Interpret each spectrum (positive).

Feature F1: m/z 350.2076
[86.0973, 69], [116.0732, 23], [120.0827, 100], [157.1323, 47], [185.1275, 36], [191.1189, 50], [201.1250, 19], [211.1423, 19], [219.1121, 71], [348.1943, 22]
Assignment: The ion is C18H28N3O4+. RT 3.0 min.

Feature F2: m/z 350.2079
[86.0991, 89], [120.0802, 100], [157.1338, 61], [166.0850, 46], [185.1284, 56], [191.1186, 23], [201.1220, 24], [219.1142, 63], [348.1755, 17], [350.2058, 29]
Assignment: C18H28N3O4+; most likely C18H27N3O4 as [M+H]+. No structure assigned. Confidence 0.76. RT 3.0 min.
Peaks:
  120.0802 C8H10N+
  157.1338 C8H17N2O+ loss of C10H11NO3
  185.1284 C9H17N2O2+ loss of C9H11NO2
  191.1186 C11H15N2O+ loss of C7H13NO3
  219.1142 C12H15N2O2+ loss of C6H13NO2
  350.2058 C18H28N3O4+ (precursor)
Possible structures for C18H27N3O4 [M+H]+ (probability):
  15% Leu-Ala-Phe, CC(C)CC(N)C(=O)NC(C)C(=O)NC(Cc1ccccc1)C(=O)O
  10% Ala-Leu-Phe, CC(C)CC(NC(=O)C(C)N)C(=O)NC(Cc1ccccc1)C(=O)O
  6% Ala-Ile-Phe, CCC(C)C(NC(=O)C(C)N)C(=O)NC(Cc1ccccc1)C(=O)O
  4% Ile-Ala-Phe, CCC(C)C(N)C(=O)NC(C)C(=O)NC(Cc1ccccc1)C(=O)O
  65% not listed

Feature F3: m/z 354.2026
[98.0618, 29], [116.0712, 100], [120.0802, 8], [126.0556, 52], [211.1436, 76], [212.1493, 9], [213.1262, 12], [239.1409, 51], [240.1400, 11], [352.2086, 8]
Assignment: C17H28N3O5+; most likely C17H27N3O5 as [M+H]+. No structure assigned. A better scan would help confirm this. Confidence 0.75. RT 3.0 min.
Peaks:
  116.0712 C5H10NO2+
  126.0556 C6H8NO2+
  239.1409 C12H19N2O3+ loss of C5H9NO2
  240.1400 C16H18NO+ loss of CH10N2O4
Possible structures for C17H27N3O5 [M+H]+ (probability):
  6% CC=C(NC(C)=O)C(=O)NC(C(=O)N1CCCC1C(=O)O)C(C)CC (in silico)
  4% CC=C(NC(C)=O)C(=O)NC(CC(C)C)C(=O)N1CCCC1C(=O)O (in silico)
  90% not listed

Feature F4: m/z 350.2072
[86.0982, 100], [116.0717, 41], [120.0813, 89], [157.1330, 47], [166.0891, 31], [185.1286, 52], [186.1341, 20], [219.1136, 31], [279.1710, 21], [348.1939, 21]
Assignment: C18H28N3O4+; most likely C18H27N3O4 as [M+H]+. No structure assigned. RT 3.0 min.

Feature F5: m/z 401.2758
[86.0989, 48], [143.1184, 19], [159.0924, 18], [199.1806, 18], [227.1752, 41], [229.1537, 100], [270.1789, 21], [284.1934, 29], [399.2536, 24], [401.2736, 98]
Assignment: Fragments with one fitting formula: 159.0924 C10H11N2+, 143.1184 C7H15N2O+. Possible markers: 159.0924 (tryptophan immonium). No formula scored well. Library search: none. RT 3.0 min.

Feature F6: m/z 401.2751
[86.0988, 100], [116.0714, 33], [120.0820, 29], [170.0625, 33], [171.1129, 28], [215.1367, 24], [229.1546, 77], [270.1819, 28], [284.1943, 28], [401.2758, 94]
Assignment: C19H37N4O5+; most likely C19H36N4O5 as [M+H]+. No structure assigned. Confidence 0.89. RT 3.0 min.
Peaks:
  116.0714 C5H10NO2+
  120.0820 C8H10N+
  171.1129 C8H15N2O2+
  229.1546 C11H21N2O3+ loss of C8H16N2O2
  270.1819 C13H24N3O3+ loss of C6H13NO2
  401.2758 C19H37N4O5+ (precursor)

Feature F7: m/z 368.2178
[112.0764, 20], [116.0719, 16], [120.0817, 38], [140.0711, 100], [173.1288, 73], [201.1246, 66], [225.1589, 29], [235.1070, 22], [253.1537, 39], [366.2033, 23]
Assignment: C18H30N3O5+; most likely C18H29N3O5 as [M+H]+. No structure assigned. Likely class: Polypeptides. Confidence 0.90. RT 3.1 min.
Peaks:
  112.0764 C6H10NO+
  116.0719 C5H10NO2+
  120.0817 C8H10N+
  140.0711 C7H10NO2+
  173.1288 C8H17N2O2+ loss of C10H13NO3
  201.1246 C9H17N2O3+ loss of C9H13NO2
Possible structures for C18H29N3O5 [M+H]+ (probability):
  13% CCC(C)C(NC(=O)C1CCCN1C(C)=O)C(=O)N1CCCC1C(=O)O (in silico)
  6% CC(=O)N1CCCC1C(=O)NC(CC(C)C)C(=O)N1CCCC1C(=O)O (in silico)
  81% not listed

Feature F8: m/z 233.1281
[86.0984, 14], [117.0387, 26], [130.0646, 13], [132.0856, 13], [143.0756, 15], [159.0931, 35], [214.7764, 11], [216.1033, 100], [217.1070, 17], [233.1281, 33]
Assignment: C13H17N2O2+; most likely C13H16N2O2 as [M+H]+. No structure assigned. Confidence 0.88. RT 3.1 min.
Peaks:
  130.0646 C9H8N+ loss of C4H9NO2
  159.0931 C10H11N2+ loss of C3H6O2
  216.1033 C13H14NO2+ loss of NH3
  233.1281 C13H17N2O2+ (precursor)
Possible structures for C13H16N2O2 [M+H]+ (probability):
  14% Tryptophan ethyl ester, CCOC(=O)C(N)Cc1c[nH]c2ccccc12
  86% not listed

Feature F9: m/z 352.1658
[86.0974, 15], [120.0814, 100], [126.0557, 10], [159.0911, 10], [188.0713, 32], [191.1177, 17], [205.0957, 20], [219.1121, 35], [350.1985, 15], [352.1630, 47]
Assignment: Tentatively Trp-Phe, NC(Cc1c[nH]c2ccccc12)C(=O)NC(Cc1ccccc1)C(=O)O or a related isomer (C20H21N3O3, [M+H]+). A better scan would help confirm this. Confidence 0.52. RT 3.1 min.
Peaks:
  86.0974 C5H12N+
  120.0814 C8H10N+
  126.0557 C6H8NO2+
  188.0713 C11H10NO2+ loss of C9H12N2O
  191.1177 C11H15N2O+ loss of C9H7NO2
  352.1630 C20H22N3O3+ (precursor)
Possible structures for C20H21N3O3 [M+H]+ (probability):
  12% Trp-Phe, NC(Cc1c[nH]c2ccccc12)C(=O)NC(Cc1ccccc1)C(=O)O
  9% H-phe-trp-oh, NC(Cc1ccccc1)C(=O)NC(Cc1c[nH]c2ccccc12)C(=O)O
  79% not listed

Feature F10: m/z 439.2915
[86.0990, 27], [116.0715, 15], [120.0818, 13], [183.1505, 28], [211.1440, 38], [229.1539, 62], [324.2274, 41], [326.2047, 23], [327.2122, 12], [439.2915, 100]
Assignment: The ion is C22H39N4O5+. A better scan would help confirm this. RT 3.1 min.

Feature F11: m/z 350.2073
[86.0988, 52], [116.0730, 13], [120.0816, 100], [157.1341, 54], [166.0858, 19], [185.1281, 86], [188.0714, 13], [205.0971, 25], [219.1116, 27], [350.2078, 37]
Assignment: Tentatively Phe-Ala-Leu, CC(C)CC(NC(=O)C(C)NC(=O)C(N)Cc1ccccc1)C(=O)O or a related isomer (C18H27N3O4, [M+H]+). A better scan would help confirm this. Confidence 0.54. RT 3.1 min.
Peaks:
  120.0816 C8H10N+
  157.1341 C8H17N2O+ loss of C10H11NO3
  185.1281 C9H17N2O2+ loss of C9H11NO2
  188.0714 C11H10NO2+ loss of C7H18N2O2
  205.0971 C11H13N2O2+ loss of C7H15NO2
  350.2078 C18H28N3O4+ (precursor)
Possible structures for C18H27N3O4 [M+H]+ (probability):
  13% Phe-Ala-Leu, CC(C)CC(NC(=O)C(C)NC(=O)C(N)Cc1ccccc1)C(=O)O
  8% Phe-Ala-Ile, CCC(C)C(NC(=O)C(C)NC(=O)C(N)Cc1ccccc1)C(=O)O
  5% Ala-Phe-Leu, CC(C)CC(NC(=O)C(Cc1ccccc1)NC(=O)C(C)N)C(=O)O
  5% Leu-Ala-Phe, CC(C)CC(N)C(=O)NC(C)C(=O)NC(Cc1ccccc1)C(=O)O
  4% Ala-Leu-Phe, CC(C)CC(NC(=O)C(C)N)C(=O)NC(Cc1ccccc1)C(=O)O
  65% not listed

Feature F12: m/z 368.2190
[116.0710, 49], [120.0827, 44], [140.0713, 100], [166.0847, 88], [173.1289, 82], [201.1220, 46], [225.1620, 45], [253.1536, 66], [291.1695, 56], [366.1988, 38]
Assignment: Tentative composition C18H30N3O5+. A better scan would help confirm this. RT 3.1 min.

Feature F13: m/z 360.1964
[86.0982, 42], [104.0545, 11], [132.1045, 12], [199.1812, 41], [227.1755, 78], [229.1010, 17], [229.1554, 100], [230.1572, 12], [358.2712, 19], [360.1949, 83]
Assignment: C16H30N3O4S+; most likely C16H29N3O4S as [M+H]+. No structure assigned. Confidence 0.81. RT 3.1 min.
Peaks:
  199.1812 C11H23N2O+ loss of C5H7NO3S
  227.1755 C12H23N2O2+ loss of C4H7NO2S
  229.1010 C10H17N2O2S+ loss of C6H13NO2
  229.1554 C11H21N2O3+ loss of C5H9NOS
  360.1949 C16H30N3O4S+ (precursor)
Possible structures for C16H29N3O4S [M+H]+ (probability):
  16% Met-Pro-Ile, CCC(C)C(NC(=O)C1CCCN1C(=O)C(N)CCSC)C(=O)O
  5% Met-Pro-Leu, CSCCC(N)C(=O)N1CCCC1C(=O)NC(CC(C)C)C(=O)O
  79% not listed

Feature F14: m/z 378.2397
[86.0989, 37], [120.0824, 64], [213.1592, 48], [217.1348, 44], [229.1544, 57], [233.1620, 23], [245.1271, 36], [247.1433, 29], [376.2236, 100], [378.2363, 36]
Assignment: Tentative composition C20H32N3O4+. A better scan would help confirm this. RT 3.2 min.

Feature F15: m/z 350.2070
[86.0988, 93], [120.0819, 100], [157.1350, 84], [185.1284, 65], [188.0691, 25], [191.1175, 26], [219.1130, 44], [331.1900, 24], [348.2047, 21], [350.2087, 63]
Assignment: Tentatively Ala-Leu-Phe, CC(C)CC(NC(=O)C(C)N)C(=O)NC(Cc1ccccc1)C(=O)O or a related isomer (C18H27N3O4, [M+H]+). Likely class: Polypeptides. Confidence 0.52. RT 3.2 min.
Peaks:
  120.0819 C8H10N+
  157.1350 C8H17N2O+ loss of C10H11NO3
  185.1284 C9H17N2O2+ loss of C9H11NO2
  191.1175 C11H15N2O+ loss of C7H13NO3
  219.1130 C12H15N2O2+ loss of C6H13NO2
  331.1900 C18H25N3O3+•
  350.2087 C18H28N3O4+ (precursor)
Possible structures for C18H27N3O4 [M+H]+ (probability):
  40% Ala-Leu-Phe, CC(C)CC(NC(=O)C(C)N)C(=O)NC(Cc1ccccc1)C(=O)O
  4% Ala-Ile-Phe, CCC(C)C(NC(=O)C(C)N)C(=O)NC(Cc1ccccc1)C(=O)O
  3% Ala-Phe-Leu, CC(C)CC(NC(=O)C(Cc1ccccc1)NC(=O)C(C)N)C(=O)O
  53% not listed

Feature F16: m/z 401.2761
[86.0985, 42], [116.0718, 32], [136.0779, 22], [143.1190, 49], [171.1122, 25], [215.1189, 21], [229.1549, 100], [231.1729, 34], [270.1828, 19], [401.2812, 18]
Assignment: C19H37N4O5+; most likely C19H36N4O5 as [M+H]+. No structure assigned. A better scan would help confirm this. Confidence 0.89. RT 3.2 min.
Peaks:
  116.0718 C5H10NO2+
  143.1190 C7H15N2O+
  215.1189 C13H15N2O+ loss of C6H22N2O4
  229.1549 C11H21N2O3+ loss of C8H16N2O2
  270.1828 C13H24N3O3+ loss of C6H13NO2
  401.2812 C19H37N4O5+ (precursor)

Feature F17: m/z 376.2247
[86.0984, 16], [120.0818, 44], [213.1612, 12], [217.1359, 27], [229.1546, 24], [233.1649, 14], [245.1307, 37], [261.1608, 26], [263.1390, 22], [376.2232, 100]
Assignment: C20H30N3O4+; most likely C20H29N3O4 as [M+H]+. No structure assigned. A better scan would help confirm this. Confidence 0.76. RT 3.2 min.
Peaks:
  120.0818 C8H10N+
  213.1612 C11H21N2O2+ loss of C9H9NO2
  229.1546 C11H21N2O3+ loss of C9H9NO
  233.1649 C14H21N2O+ loss of C6H9NO3
  261.1608 C15H21N2O2+ loss of C5H9NO2
  263.1390 C14H19N2O3+ loss of C6H11NO
  376.2232 C20H30N3O4+ (precursor)
Possible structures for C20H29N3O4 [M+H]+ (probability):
  17% Phe-Pro-Ile, CCC(C)C(NC(=O)C1CCCN1C(=O)C(N)Cc1ccccc1)C(=O)O
  4% Leu-Phe-Pro, CC(C)CC(N)C(=O)NC(Cc1ccccc1)C(=O)N1CCCC1C(=O)O
  3% Ile-Phe-Pro, CCC(C)C(N)C(=O)NC(Cc1ccccc1)C(=O)N1CCCC1C(=O)O
  76% not listed

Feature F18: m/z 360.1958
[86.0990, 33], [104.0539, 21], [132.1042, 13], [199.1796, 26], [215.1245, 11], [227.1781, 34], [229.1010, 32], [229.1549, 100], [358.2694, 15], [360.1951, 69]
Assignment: C16H30N3O4S+; most likely C16H29N3O4S as [M+H]+. No structure assigned. A better scan would help confirm this. Confidence 0.70. RT 3.2 min.
Peaks:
  104.0539 C4H10NS+
  229.1010 C10H17N2O2S+ loss of C6H13NO2
  229.1549 C11H21N2O3+ loss of C5H9NOS
  360.1951 C16H30N3O4S+ (precursor)
Possible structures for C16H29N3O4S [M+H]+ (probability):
  24% Met-Pro-Ile, CCC(C)C(NC(=O)C1CCCN1C(=O)C(N)CCSC)C(=O)O
  4% Met-Pro-Leu, CSCCC(N)C(=O)N1CCCC1C(=O)NC(CC(C)C)C(=O)O
  72% not listed

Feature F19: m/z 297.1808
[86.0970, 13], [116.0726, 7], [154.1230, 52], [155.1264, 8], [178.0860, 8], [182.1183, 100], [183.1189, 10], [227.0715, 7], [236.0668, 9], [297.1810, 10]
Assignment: C15H25N2O4+; most likely C15H24N2O4 as [M+H]+. No structure assigned. Confidence 0.84. RT 3.2 min.
Peaks:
  86.0970 C5H12N+
  154.1230 C9H16NO+ loss of C6H9NO3
  178.0860 C10H12NO2+ loss of C5H13NO2
  182.1183 C10H16NO2+ loss of C5H9NO2
  297.1810 C15H25N2O4+ (precursor)

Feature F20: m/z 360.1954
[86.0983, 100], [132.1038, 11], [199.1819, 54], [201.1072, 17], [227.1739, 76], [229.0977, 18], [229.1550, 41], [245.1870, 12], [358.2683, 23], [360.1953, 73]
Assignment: Tentative composition C16H30N3O4S+. A better scan would help confirm this. RT 3.2 min.

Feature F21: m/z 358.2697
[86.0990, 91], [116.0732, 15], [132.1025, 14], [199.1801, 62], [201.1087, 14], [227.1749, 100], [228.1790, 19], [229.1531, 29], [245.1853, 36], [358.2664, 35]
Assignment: The ion is C18H36N3O4+. A better scan would help confirm this. RT 3.2 min.

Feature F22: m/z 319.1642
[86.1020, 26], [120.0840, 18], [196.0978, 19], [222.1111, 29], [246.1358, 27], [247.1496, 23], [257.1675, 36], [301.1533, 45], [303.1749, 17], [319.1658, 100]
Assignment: Tentative composition C17H23N2O4+. A better scan would help confirm this. RT 3.2 min.

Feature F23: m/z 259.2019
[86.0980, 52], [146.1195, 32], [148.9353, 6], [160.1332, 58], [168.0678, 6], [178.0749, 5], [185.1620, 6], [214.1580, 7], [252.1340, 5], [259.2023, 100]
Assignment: C13H27N2O3+; most likely C13H26N2O3 as [M+H]+. No structure assigned. RT 3.2 min.

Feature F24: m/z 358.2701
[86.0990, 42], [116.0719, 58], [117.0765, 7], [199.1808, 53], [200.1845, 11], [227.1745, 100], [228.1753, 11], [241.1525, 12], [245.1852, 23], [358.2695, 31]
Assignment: Tentative composition C18H36N3O4+. A better scan would help confirm this. RT 3.3 min.

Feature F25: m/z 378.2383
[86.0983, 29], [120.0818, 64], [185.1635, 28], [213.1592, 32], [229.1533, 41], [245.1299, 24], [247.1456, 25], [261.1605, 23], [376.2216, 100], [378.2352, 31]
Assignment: The ion is C20H32N3O4+. A better scan would help confirm this. RT 3.3 min.

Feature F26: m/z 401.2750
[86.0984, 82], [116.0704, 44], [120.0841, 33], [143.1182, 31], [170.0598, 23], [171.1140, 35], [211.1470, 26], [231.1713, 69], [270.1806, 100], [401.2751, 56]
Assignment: C19H37N4O5+; most likely C19H36N4O5 as [M+H]+. No structure assigned. A better scan would help confirm this. Confidence 0.79. RT 3.3 min.
Peaks:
  116.0704 C5H10NO2+
  143.1182 C7H15N2O+
  170.0598 C11H8NO+
  171.1140 C8H15N2O2+
  231.1713 C11H23N2O3+ loss of C8H14N2O2
  270.1806 C13H24N3O3+ loss of C6H13NO2
  401.2751 C19H37N4O5+ (precursor)

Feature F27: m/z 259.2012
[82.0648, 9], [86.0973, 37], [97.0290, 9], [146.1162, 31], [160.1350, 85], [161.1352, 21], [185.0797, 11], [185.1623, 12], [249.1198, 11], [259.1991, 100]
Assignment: Fragments with one fitting formula: 86.0973 C5H12N+, 82.0648 C5H8N+. Possible markers: 86.0973 (leucine or isoleucine immonium). No formula scored well. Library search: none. RT 3.3 min.

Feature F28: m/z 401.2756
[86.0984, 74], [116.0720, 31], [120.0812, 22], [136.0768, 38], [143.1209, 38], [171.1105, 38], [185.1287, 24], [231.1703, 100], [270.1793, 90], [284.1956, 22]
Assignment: Tentative composition C19H37N4O5+. RT 3.3 min.

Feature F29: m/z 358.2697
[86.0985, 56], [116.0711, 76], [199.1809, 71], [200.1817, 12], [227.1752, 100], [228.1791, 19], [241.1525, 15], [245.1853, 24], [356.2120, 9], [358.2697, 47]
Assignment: The ion is C18H36N3O4+. A better scan would help confirm this. Confidence 0.91. RT 3.3 min.
Peaks:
  116.0711 C5H10NO2+
  199.1809 C11H23N2O+ loss of C7H13NO3
  227.1752 C12H23N2O2+ loss of C6H13NO2
  358.2697 C18H36N3O4+ (precursor)
Possible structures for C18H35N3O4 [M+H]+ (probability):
  12% Leu-leu-leu, CC(C)CC(N)C(=O)NC(CC(C)C)C(=O)NC(CC(C)C)C(=O)O
  10% Ile-Ile-Ile, CCC(C)C(N)C(=O)NC(C(=O)NC(C(=O)O)C(C)CC)C(C)CC
  5% Leu-Ile-Ile, CCC(C)C(NC(=O)C(NC(=O)C(N)CC(C)C)C(C)CC)C(=O)O
  4% Leu-Leu-Ile, CCC(C)C(NC(=O)C(CC(C)C)NC(=O)C(N)CC(C)C)C(=O)O
  3% Ile-Ile-Leu, CCC(C)C(N)C(=O)NC(C(=O)NC(CC(C)C)C(=O)O)C(C)CC
  66% not listed

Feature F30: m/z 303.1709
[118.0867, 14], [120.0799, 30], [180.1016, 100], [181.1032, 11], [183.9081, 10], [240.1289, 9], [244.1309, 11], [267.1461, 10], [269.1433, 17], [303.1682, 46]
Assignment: C17H23N2O3+; most likely C17H22N2O3 as [M+H]+. No structure assigned. A better scan would help confirm this. Confidence 0.75. RT 3.3 min.
Peaks:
  118.0867 C5H12NO2+ loss of C12H11NO
  180.1016 C10H14NO2+ loss of C7H9NO
  269.1433 C17H19NO2+•
  303.1682 C17H23N2O3+ (precursor)

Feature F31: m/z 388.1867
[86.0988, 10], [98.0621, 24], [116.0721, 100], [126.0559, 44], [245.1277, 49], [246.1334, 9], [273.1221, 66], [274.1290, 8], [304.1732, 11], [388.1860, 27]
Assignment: Tentative composition C20H26N3O5+. A better scan would help confirm this. RT 3.3 min.

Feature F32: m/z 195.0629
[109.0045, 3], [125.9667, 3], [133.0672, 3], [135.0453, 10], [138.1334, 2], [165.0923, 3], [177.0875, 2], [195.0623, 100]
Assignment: Tentative composition C8H12NaO4+. RT 3.3 min.

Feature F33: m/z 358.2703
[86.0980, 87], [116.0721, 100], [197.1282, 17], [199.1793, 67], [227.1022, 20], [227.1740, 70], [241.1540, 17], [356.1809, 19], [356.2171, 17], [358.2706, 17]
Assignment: The ion is C18H36N3O4+. A better scan would help confirm this. RT 3.3 min.

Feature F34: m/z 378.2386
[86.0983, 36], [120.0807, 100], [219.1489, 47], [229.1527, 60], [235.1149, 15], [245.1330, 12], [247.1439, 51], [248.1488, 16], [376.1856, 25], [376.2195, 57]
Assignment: C20H32N3O4+; most likely C20H31N3O4 as [M+H]+. No structure assigned. RT 3.3 min.

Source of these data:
Organism: Mus musculus
Mass spectrometer: maXis
Study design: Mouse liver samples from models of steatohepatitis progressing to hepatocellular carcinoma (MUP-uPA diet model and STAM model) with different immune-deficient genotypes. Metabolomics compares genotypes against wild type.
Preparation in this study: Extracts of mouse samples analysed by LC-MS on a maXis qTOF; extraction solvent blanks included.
Sample metadata: genotype: wild type; model: STAM
Dataset: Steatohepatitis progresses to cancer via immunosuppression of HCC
